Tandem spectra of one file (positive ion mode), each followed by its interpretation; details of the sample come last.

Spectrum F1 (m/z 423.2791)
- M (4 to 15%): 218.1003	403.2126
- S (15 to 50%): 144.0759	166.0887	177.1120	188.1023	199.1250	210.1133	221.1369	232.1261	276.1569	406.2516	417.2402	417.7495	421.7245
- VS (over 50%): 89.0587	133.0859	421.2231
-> Precursor loses NH3 to 406.2516. By mass alone: 144.0759 C5H10N3O2+, 133.0859 C6H13O3+, 89.0587 C4H9O2+. No confident formula. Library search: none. Elutes at 197 s.

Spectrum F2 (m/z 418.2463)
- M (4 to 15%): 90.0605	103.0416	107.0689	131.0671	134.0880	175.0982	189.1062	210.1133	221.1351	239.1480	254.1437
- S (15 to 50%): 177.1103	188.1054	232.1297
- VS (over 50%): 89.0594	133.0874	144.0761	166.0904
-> By mass alone: 144.0761 C5H10N3O2+, 89.0594 C4H9O2+. No confident formula. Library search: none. Elutes at 197 s.

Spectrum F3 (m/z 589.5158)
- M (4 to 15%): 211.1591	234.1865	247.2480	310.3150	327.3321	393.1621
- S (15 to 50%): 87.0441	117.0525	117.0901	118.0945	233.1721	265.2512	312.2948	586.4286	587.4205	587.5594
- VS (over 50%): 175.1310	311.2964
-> Tentative composition C38H69O4+. This scan alone may not settle the call. Some main peaks are unassigned, so the spectrum may be mixed. Elutes at 524 s.

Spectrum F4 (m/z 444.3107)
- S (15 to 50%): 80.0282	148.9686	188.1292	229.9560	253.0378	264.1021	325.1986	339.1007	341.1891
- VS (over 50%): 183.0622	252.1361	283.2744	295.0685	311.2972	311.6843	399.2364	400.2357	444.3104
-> Tentative composition C27H42NO4+. Elutes at 630 s.

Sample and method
Sample origin: Homo sapiens
Instrument: maXis
Preparation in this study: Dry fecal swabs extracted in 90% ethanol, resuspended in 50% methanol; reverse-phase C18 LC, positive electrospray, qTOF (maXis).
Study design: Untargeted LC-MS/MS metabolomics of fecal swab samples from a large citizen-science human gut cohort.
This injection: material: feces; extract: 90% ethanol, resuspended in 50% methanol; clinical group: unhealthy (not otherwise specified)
Study: AmericanGut3K dataset
Repository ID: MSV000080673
